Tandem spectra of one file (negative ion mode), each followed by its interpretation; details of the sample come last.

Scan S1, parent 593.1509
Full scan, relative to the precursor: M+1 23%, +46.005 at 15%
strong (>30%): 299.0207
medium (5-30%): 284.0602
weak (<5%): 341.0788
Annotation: [M-H]- of C27H30O15; probably Quercetin-3,7-O-alpha-L-dirhamnopyranoside, CC1OC(Oc2cc(O)c3c(=O)c(OC4OC(C)C(O)C(O)C4O)c(-c4ccc(O)c(O)c4)oc3c2)C(O)C(O)C1O or a near isomer. Likely class: Flavonoids. Confidence 0.72. Retention 47.5 min. CE 35.
Possible structures for C27H30O15 [M-H]- (probability): Quercetin-3,7-O-alpha-L-dirhamnopyranoside, CC1OC(Oc2cc(O)c3c(=O)c(OC4OC(C)C(O)C(O)C4O)c(-c4ccc(O)c(O)c4)oc3c2)C(O)C(O)C1O, p=0.09; CC1OC(Oc2c(O)cc3oc(-c4ccc(O)cc4)c(OC4OC(C)C(O)C(O)C4O)c(=O)c3c2O)C(O)C(O)C1O, p=0.04; COc1cc(-c2oc3cc(O)cc(O)c3c(=O)c2OC2OC(C)C(O)C(O)C2OC2OCC(O)C(O)C2O)ccc1O, p=0.04; none of these, p=0.83

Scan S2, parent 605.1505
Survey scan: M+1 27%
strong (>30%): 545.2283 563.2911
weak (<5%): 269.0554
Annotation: Best ion formula, uncertain: C28H29O15-. A better scan would help confirm this. Some main peaks are unassigned, so the spectrum may be mixed. Retention 47.5 min. CE 35.

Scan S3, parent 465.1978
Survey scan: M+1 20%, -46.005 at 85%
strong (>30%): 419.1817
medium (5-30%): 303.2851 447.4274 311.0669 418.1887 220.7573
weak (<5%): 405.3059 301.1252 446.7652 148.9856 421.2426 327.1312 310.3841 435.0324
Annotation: Best ion formula, uncertain: C20H33O12-. A better scan would help confirm this. Some main peaks are unassigned, so the spectrum may be mixed. Retention 47.5 min. CE 35.

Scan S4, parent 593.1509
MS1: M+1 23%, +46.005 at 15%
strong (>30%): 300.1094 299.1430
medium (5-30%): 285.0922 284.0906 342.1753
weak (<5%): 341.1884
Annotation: Ion formula C27H29O15-; adduct and structure open. A better scan would help confirm this. Confidence 0.92. Retention 47.5 min. CE 35.
Peaks: m/z 299.1430 C22H19O-; m/z 285.0922 C20H13O2-; m/z 284.0906 C13H16O7-•

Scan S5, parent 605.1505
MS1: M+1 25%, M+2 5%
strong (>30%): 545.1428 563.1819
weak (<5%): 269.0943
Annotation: Best ion formula, uncertain: C28H29O15-. A better scan would help confirm this. Some main peaks are unassigned, so the spectrum may be mixed. Retention 47.5 min. CE 35.

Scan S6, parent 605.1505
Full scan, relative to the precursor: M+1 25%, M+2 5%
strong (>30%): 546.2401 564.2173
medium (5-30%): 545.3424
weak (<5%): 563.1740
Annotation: Best ion formula, uncertain: C28H29O15-. A better scan would help confirm this. Some main peaks are unassigned, so the spectrum may be mixed. Retention 47.5 min. CE 35.

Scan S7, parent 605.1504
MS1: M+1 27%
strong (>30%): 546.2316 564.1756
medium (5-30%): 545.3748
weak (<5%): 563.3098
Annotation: Best ion formula, uncertain: C28H29O15-. A better scan would help confirm this. Some main peaks are unassigned, so the spectrum may be mixed. Retention 47.5 min. CE 35.

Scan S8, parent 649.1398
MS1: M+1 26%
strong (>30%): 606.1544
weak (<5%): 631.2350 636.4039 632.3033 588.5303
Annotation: Best ion formula, uncertain: C29H29O17-. This ion alone may not settle the call. Some main peaks are unassigned, so the spectrum may be mixed. Retention 47.5 min. CE 35.

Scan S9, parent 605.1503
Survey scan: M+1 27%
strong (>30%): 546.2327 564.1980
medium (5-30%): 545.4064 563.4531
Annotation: Best ion formula, uncertain: C28H29O15-. A better scan would help confirm this. Some main peaks are unassigned, so the spectrum may be mixed. Retention 47.5 min. CE 35.

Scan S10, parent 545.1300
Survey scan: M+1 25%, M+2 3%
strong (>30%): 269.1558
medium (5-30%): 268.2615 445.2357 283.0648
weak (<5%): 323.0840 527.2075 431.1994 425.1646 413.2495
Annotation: Best ion formula, uncertain: C26H25O13-. This ion alone may not settle the call. Confidence 0.76. Retention 47.6 min. CE 35.
Peaks: m/z 269.1558 C18H21O2-

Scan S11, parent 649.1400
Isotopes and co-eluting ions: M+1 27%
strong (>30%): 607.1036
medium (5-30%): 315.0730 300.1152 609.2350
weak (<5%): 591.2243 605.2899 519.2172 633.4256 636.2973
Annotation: Best ion formula, uncertain: C29H29O17-. This ion alone may not settle the call. Some main peaks are unassigned, so the spectrum may be mixed. Retention 47.7 min. CE 35.

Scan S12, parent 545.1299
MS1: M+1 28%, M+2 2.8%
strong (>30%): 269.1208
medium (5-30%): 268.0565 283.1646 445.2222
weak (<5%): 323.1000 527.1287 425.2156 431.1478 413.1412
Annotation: Best ion formula, uncertain: C26H25O13-. This ion alone may not settle the call. Retention 47.7 min. CE 35.

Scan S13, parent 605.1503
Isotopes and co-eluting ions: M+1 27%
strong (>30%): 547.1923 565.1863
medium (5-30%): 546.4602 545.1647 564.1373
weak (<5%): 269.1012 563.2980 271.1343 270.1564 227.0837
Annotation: Best ion formula, uncertain: C28H29O15-. A better scan would help confirm this. Some main peaks are unassigned, so the spectrum may be mixed. Retention 47.7 min. CE 35.

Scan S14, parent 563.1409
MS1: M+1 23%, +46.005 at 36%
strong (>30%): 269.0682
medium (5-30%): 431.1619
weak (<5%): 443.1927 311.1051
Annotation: Best ion formula, uncertain: C26H27O14-. A better scan would help confirm this. Retention 47.7 min. CE 35.

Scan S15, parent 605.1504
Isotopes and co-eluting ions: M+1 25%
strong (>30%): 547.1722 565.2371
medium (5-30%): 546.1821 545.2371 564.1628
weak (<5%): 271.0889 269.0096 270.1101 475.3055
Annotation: Best ion formula, uncertain: C28H29O15-. A better scan would help confirm this. Some main peaks are unassigned, so the spectrum may be mixed. Retention 47.7 min. CE 35.

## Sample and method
Listed for the study as a whole: Petroselinum crispum, blank sample
Mass spectrometer: LTQ-FT (Thermo Fisher Scientific)
This injection: organism: Petroselinum crispum; treatment: greenhouse grown; cultivar: Paramount; tissue: shoot
Project: LC-MS analysis of parsley
